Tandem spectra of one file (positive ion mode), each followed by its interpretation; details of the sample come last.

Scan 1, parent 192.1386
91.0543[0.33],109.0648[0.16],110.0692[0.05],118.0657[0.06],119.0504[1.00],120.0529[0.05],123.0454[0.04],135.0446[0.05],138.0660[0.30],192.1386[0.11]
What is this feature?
Ion formula probably C12H18NO+. The call may need more than this one scan. Eluted at 5.2 min.

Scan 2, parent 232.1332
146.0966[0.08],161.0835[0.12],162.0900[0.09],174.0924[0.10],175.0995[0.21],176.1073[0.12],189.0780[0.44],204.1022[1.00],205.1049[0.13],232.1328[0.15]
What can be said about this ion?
Neutral losses: C2H4 to 204.1022. Fragments: 204.1022 C12H14NO2+, 176.1073 C11H14NO+. Ion C14H18NO2+, likely [M+H]+ of C14H17NO2; structure open. Confidence 0.70. Eluted at 5.3 min.
Chance of each structure for C14H17NO2 [M+H]+: 17% 6-ethoxy-2,2,4-trimethylquinolin-8-one, CCOC1=CC(=O)C2=NC(C)(C)C=C(C)C2=C1; 83% none of these

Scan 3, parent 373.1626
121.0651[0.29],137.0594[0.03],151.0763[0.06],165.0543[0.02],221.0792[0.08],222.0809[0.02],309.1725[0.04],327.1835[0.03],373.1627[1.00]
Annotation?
Fragments: 221.0792 C10H14NaO4+, 121.0651 C8H9O+. Ion C19H26NaO6+, likely [M+Na]+ of C19H26O6; structure open. Confidence 0.73. Eluted at 5.3 min.

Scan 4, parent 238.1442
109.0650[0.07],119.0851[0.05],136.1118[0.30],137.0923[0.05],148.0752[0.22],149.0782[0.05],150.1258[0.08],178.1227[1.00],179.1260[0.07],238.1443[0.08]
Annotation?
Neutral losses: C2H4O2 to 178.1227. Assigned ions: 178.1227 C11H16NO+, 148.0752 C9H10NO+, 136.1118 C9H14N+. Ion C13H20NO3+, likely [M+H]+ of C13H19NO3; structure open. Confidence 0.85. Eluted at 5.4 min.

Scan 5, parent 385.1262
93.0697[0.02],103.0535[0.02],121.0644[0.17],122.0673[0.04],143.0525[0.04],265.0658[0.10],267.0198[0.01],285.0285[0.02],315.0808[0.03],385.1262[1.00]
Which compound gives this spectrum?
Fragments with one fitting formula: 103.0535 C8H7+, 93.0697 C7H9+. Eluted at 5.5 min.

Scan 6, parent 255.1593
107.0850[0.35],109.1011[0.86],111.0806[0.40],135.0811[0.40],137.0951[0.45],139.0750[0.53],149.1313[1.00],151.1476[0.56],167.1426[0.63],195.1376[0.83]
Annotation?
Neutral losses: C2H4O2 to 195.1376, C6H10O4 to 109.1011. Ion formula C14H23O4+; adduct and structure open. Confidence 1.00. Eluted at 5.5 min.

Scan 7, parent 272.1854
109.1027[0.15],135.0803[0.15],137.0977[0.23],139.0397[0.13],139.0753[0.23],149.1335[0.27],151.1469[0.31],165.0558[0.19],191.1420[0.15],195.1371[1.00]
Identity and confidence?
Ion formula probably C14H26NO4+. This ion alone may not settle the call. Confidence 0.87. Eluted at 5.5 min.

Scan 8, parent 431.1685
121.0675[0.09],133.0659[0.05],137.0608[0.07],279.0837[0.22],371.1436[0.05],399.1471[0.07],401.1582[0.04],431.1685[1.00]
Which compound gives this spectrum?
Neutral losses: CH2O to 401.1582. Peaks explained: 401.1582 C20H26NaO7+, 279.0837 C12H16NaO6+. Ion formula probably C21H28NaO8+. Eluted at 5.8 min.

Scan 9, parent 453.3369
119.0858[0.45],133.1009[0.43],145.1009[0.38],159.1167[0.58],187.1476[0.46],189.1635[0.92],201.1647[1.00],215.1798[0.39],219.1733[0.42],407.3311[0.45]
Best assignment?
Neutral losses: CH2O2 to 407.3311. Assigned ions: 189.1635 C14H21+, 159.1167 C12H15+. Ion formula C30H45O3+; adduct and structure open. Confidence 1.00. Eluted at 6.1 min.

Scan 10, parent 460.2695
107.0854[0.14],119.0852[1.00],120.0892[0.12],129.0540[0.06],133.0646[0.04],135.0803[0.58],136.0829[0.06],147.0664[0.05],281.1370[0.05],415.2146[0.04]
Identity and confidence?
Fragments with one fitting formula: 135.0803 C9H11O+, 119.0852 C9H11+, 107.0854 C8H11+. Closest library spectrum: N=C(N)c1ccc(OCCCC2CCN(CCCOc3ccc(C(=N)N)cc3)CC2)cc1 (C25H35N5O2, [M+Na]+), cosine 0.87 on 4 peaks; too weak to name it. Eluted at 6.3 min.

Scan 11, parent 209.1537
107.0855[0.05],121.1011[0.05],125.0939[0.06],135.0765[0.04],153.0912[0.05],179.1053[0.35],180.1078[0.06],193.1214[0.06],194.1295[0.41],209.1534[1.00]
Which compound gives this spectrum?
Neutral losses: C4H8 to 153.0912. Ion C13H21O2+, likely [M+H]+ of C13H20O2; structure open. This scan alone may not settle the call. Confidence 0.81. Eluted at 6.4 min.

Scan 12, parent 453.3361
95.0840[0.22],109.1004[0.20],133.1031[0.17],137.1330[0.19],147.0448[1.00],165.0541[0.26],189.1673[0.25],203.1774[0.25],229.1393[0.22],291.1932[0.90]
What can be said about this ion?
Assigned ions: 165.0541 C9H9O3+, 147.0448 C9H7O2+, 137.1330 C10H17+, 109.1004 C8H13+. Ion formula C30H45O3+; adduct and structure open. Eluted at 6.7 min.

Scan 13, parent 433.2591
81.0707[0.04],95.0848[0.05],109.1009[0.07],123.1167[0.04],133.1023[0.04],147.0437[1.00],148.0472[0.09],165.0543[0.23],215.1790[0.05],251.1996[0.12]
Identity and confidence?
Fragments: 165.0543 C9H9O3+, 147.0437 C9H7O2+. Ion C25H37O6+, likely [M+H]+ of C25H36O6; structure open. Confidence 0.87. Eluted at 6.8 min.

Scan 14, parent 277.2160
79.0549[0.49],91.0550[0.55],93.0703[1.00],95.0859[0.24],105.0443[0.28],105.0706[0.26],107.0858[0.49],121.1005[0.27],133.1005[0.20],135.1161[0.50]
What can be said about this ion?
Assigned ions: 135.1161 C10H15+, 93.0703 C7H9+, 91.0550 C7H7+. A weak lead: FA 18:3;O, C18H30O3, [M+H-H2O]+. Confidence 0.69. Eluted at 6.8 min.

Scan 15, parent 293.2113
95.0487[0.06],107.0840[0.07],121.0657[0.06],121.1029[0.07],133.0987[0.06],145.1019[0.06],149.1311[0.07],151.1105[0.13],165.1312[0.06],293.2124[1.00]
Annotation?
Assigned ions: 145.1019 C11H13+, 95.0487 C6H7O+. Ion formula C18H29O3+; adduct and structure open. Eluted at 6.8 min.

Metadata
Source given for the study: food metagenome
Instrument: maXis
Study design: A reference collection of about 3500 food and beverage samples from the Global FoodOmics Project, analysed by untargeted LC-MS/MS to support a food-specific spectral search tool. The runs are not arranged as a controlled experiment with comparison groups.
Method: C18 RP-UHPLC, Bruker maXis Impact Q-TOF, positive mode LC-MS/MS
Extract: ethanol
Material: food and beverage
Project: Global Foodomics dataset 3500
Tags: food
